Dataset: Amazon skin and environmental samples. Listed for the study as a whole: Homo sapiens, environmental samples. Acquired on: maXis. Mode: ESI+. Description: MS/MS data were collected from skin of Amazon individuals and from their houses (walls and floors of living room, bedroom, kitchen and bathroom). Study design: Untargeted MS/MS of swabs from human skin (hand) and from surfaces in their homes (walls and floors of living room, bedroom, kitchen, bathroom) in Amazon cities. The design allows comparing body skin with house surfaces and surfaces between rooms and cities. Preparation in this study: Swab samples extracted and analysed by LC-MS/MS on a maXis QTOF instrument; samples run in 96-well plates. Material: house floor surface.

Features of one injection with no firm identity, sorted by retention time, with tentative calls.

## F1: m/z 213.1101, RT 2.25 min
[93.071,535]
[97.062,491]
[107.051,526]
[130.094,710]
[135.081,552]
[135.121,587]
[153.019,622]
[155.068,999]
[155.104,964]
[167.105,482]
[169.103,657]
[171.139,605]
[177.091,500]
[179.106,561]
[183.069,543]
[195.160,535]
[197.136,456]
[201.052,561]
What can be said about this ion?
Losses from the precursor: CH2O2 to 167.105. Tentative composition C9H18NaO4+. Another ion of the same compound would help confirm this. Some main peaks are unassigned, so the spectrum may be mixed.

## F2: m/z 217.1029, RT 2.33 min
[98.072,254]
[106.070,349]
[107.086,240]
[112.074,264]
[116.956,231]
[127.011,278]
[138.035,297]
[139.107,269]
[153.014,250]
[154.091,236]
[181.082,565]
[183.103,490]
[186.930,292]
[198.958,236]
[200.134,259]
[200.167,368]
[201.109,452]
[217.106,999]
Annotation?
Losses from the precursor: 2 H2O to 181.082. Fragments with one fitting formula: 107.086 C8H11+.

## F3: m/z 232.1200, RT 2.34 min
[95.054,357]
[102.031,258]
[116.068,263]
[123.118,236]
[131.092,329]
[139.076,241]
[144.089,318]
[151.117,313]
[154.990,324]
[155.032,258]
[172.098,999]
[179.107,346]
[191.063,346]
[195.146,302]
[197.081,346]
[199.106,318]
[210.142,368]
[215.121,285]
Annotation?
Losses from the precursor: C2H4O2 to 172.098. Tentative composition C10H18NO5+. This scan alone may not settle the call. Some main peaks are unassigned, so the spectrum may be mixed.
